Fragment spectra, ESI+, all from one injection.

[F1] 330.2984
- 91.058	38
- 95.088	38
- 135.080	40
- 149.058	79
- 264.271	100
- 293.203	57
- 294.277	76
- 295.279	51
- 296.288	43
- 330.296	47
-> Ion formula probably C19H40NO3+. Much of the strong signal is not assigned to this ion. RT = 5.2 min

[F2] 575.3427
- 125.096	55 = C8H13O+
- 189.112	53 = C9H17O4+
- 227.126	80 = C12H19O4+
- 369.227	50 = C20H33O6+
- 387.237	100 = C20H35O7+
- 415.234	68 = C21H35O8+
- 539.317	49 = C29H47O9+ (2 H2O lost)
- 540.335	37
- 557.331	66 = C29H49O10+ (H2O lost)
- 558.345	51
-> Ion formula probably C29H51O11+. RT = 5.3 min

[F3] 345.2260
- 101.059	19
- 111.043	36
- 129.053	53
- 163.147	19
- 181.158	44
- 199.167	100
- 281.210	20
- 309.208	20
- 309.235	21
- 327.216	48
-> Likely formula C18H32O6 ([M+H]+, ion C18H33O6+). Much of the strong signal is not assigned to this ion. RT = 5.3 min

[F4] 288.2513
- 81.957	7
- 88.076	26 = C4H10NO+
- 88.094	6
- 106.086	100 = C4H12NO2+
- 227.201	24 = C14H27O2+ (C2H7NO lost)
- 228.208	6
- 231.127	6
- 266.253	6
- 270.240	10
- 288.253	85 = precursor
-> [M+H]+ of C16H33NO3; a weak lead is Lauryl diethanolamide, CCCCCCCCCCCC(=O)N(CCO)CCO or something close to it. (p = 0.62). RT = 5.4 min.
Possible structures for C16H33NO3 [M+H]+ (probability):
- Lauryl diethanolamide, CCCCCCCCCCCC(=O)N(CCO)CCO, p=62%
- something else, p=38%

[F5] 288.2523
- 88.075	30 = C4H10NO+
- 95.088	6
- 106.086	89 = C4H12NO2+
- 107.088	16
- 162.936	5
- 227.198	26 = C14H27O2+ (C2H7NO lost)
- 269.264	6
- 270.240	8 = C16H32NO2+ (H2O lost)
- 271.231	6
- 288.253	100 = precursor
-> [M+H]+ of C16H33NO3; a weak lead is Lauryl diethanolamide, CCCCCCCCCCCC(=O)N(CCO)CCO or something close to it. Likely class: Fatty Acyls. (p = 0.57). RT = 5.4 min.
Possible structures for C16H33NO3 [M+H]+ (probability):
- Lauryl diethanolamide, CCCCCCCCCCCC(=O)N(CCO)CCO, p=57%
- something else, p=43%

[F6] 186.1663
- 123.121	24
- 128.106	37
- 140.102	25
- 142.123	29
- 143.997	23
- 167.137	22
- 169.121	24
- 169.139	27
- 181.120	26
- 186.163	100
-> Mass differences fit NH3 to 169.139. RT = 5.4 min

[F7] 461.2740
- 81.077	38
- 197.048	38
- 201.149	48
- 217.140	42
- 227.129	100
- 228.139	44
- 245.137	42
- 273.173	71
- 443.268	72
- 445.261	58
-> Ion formula probably C23H41O9+. This scan alone may not settle the call. Much of the strong signal is not assigned to this ion. RT = 5.4 min

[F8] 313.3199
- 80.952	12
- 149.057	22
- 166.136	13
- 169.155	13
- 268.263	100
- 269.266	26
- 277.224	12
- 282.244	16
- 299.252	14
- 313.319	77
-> Composition C19H41N2O+; not identified further. This scan alone may not settle the call. Much of the strong signal is not assigned to this ion. RT = 5.4 min

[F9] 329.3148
- 95.086	10 = C7H11+
- 111.042	10
- 131.045	10
- 135.117	9 = C10H15+
- 140.084	8
- 157.811	8
- 268.262	100 = C17H34NO+ (C2H7NO lost)
- 269.274	9
- 289.802	9
- 329.314	63 = precursor
-> Ion formula probably C19H41N2O2+. (p = 0.54). RT = 5.5 min.
Possible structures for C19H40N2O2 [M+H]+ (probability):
- N,N-dimethyl-3-(tetradecanoylamino)propan-1-amine oxide, CCCCCCCCCCCCCC(=O)NCCC[N+](C)(C)[O-], p=38%
- something else, p=62%

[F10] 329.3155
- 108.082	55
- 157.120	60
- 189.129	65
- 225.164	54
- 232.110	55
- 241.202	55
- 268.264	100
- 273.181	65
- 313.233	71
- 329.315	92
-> Ion formula probably C19H41N2O2+. This scan alone may not settle the call. Much of the strong signal is not assigned to this ion. RT = 5.5 min

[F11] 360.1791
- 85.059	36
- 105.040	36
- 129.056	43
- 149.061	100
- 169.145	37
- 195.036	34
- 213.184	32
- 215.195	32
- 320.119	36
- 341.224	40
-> Likely formula C20H25NO5 ([M+H]+, ion C20H26NO5+). Much of the strong signal is not assigned to this ion. RT = 5.6 min

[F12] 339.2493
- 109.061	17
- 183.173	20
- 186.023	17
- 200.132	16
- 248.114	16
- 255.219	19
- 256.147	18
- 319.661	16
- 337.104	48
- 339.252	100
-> Ion formula probably C18H36NaO4+. Another ion of the same compound would help confirm this. Much of the strong signal is not assigned to this ion. RT = 5.6 min

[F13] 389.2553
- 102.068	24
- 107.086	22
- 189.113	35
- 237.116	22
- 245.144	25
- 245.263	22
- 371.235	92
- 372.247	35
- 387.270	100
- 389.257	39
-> By mass alone: 107.086 C8H11+. RT = 5.7 min

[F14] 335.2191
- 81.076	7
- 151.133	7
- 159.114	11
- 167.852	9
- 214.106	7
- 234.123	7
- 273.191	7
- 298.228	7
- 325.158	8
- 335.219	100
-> Ion formula probably C18H32NaO4+. Another ion of the same compound would help confirm this. RT = 5.7 min

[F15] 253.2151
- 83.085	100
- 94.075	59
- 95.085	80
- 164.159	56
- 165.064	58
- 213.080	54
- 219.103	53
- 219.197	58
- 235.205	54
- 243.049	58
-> Composition C16H29O2+; not identified further. Much of the strong signal is not assigned to this ion. RT = 5.7 min

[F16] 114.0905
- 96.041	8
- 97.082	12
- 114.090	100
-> Composition C6H12NO+; not identified further. This scan alone may not settle the call. RT = 5.7 min

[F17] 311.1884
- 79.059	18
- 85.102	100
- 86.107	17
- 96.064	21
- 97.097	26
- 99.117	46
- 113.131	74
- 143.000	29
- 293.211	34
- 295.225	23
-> By mass alone: 99.117 C7H15+, 85.102 C6H13+. RT = 5.8 min

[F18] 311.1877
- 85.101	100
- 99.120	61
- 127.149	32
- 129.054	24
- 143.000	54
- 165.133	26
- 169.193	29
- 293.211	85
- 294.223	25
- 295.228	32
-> By mass alone: 169.193 C12H25+, 85.101 C6H13+. RT = 5.8 min

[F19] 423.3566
- 99.042	3
- 101.073	2
- 114.105	3
- 171.149	2
- 320.294	100 = C21H38NO+
- 321.295	34
- 322.298	3
- 328.154	5
- 413.759	3
- 423.357	23 = precursor
-> Ion formula probably C25H47N2O3+. This scan alone may not settle the call. (p = 0.72). RT = 5.8 min.
Possible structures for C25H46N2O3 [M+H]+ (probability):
- CCCCCC=CCC=CCCCCCCCC(=O)NCCC[N+](C)(C)CC(=O)[O-], p=28%
- something else, p=72%

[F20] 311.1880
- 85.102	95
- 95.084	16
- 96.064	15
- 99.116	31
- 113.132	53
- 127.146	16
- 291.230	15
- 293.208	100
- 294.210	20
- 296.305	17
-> By mass alone: 113.132 C8H17+, 99.116 C7H15+, 85.102 C6H13+. RT = 5.8 min

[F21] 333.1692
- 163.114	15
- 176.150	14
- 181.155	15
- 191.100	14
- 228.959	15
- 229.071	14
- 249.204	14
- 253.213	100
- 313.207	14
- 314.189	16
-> Mass differences fit SO3 to 253.213. RT = 5.8 min

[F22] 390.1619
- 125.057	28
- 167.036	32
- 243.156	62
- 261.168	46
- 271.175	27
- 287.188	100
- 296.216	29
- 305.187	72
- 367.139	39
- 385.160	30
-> Unassigned. RT = 5.8 min

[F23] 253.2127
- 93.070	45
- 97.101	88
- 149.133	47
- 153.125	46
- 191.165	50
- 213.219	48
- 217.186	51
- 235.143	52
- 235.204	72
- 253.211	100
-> Not annotated. RT = 5.8 min

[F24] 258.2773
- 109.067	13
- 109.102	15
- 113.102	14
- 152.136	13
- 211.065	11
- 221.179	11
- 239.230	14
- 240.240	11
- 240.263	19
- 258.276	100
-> Ion formula probably C16H36NO+. This scan alone may not settle the call. RT = 5.9 min

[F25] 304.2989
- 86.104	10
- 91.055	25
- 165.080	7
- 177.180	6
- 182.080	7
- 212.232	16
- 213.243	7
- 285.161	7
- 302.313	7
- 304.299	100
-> [M]+ of C21H38N; a weak lead is Benzododecinium, CCCCCCCCCCCC[N+](C)(C)Cc1ccccc1 or something close to it. RT = 5.9 min

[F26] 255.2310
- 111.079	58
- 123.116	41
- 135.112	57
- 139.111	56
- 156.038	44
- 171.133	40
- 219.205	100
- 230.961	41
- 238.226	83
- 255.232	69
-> Ion formula probably C16H31O2+. Much of the strong signal is not assigned to this ion. RT = 5.9 min

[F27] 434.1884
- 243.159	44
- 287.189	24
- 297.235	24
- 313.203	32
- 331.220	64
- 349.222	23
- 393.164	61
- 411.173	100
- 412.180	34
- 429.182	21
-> Ion formula probably C25H28N3O2S+. RT = 6.0 min

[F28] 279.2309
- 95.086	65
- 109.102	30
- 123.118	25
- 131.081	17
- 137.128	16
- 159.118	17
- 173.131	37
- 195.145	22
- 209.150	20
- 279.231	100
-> Composition C18H31O2+; not identified further. Much of the strong signal is not assigned to this ion. RT = 6.1 min

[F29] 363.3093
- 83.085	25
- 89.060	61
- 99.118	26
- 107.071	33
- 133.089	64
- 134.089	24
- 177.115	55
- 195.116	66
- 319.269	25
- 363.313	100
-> By mass alone: 99.118 C7H15+, 89.060 C4H9O2+, 83.085 C6H11+. Possible markers: 89.060 (polyethylene glycol unit). RT = 6.1 min

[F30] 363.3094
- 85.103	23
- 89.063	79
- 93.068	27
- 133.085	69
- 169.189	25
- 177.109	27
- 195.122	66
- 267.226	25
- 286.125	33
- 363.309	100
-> Ion formula probably C20H43O5+. Much of the strong signal is not assigned to this ion. RT = 6.1 min

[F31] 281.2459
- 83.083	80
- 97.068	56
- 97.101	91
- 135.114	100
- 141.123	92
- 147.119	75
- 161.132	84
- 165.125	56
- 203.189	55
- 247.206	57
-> Ion formula probably C18H33O2+. Much of the strong signal is not assigned to this ion. RT = 6.3 min

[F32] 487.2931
- 89.060	12 = C4H9O2+
- 133.085	26 = C6H13O3+
- 151.094	6
- 169.195	5 = C12H25+
- 177.113	9 = C8H17O4+
- 239.147	22
- 257.247	5 = C16H33O2+
- 407.336	100 = C22H47O6+ (SO3 lost)
- 408.338	35
- 409.345	6
-> [M+H]+ of C22H46O9S; probably C12-alkyl-5-ethoxy-sulfate, CCCCCCCCCCCCOCCOCCOCCOCCOCCOS(=O)(=O)O or a near isomer. (p = 0.73). RT = 6.3 min.
Possible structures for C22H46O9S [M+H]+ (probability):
- C12-alkyl-5-ethoxy-sulfate, CCCCCCCCCCCCOCCOCCOCCOCCOCCOS(=O)(=O)O, p=73%
- something else, p=27%

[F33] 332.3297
- 91.053	10 = C7H7+
- 130.999	2
- 149.059	2
- 150.062	2
- 214.877	2
- 240.268	21 = C16H34N+ (C7H8 lost)
- 241.271	4
- 299.706	2
- 311.703	2
- 332.330	100 = precursor
-> [M]+ of C23H42N; a weak lead is Benzyl-dimethyl-tetradecylammonium, CCCCCCCCCCCCCC[N+](C)(C)Cc1ccccc1 or something close to it. (p = 0.62). RT = 6.3 min.
Possible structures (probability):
- Benzyl-dimethyl-tetradecylammonium, CCCCCCCCCCCCCC[N+](C)(C)Cc1ccccc1 as [M]+, p=62%
- N-benzylhexadecan-1-amine, CCCCCCCCCCCCCCCCNCc1ccccc1 as [M+H]+, p=5%
- Piptamine(antibiotic), CCCCCCCCCCCCCCCN(C)Cc1ccccc1 as [M+H]+, p=4%
- something else, p=29%

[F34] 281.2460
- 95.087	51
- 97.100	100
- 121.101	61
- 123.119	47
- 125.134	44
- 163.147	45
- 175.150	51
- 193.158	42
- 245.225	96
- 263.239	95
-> Composition C18H33O2+; not identified further. Much of the strong signal is not assigned to this ion. RT = 6.4 min

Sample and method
Organism or sample type: Homo sapiens
Mass spectrometer: maXis
Preparation in this study: Moist swabs (50% ethanol) extracted in ethanol-water 1:1; reverse phase C18 LC, positive electrospray on a maXis Impact HD QTOF; amitriptyline as internal standard.
Method: C18 reverse phase, ESI positive, maXis Impact HD
Extract: ethanol-water (1:1)
Material: skin swab, thumb
Clinical group: healthy
Data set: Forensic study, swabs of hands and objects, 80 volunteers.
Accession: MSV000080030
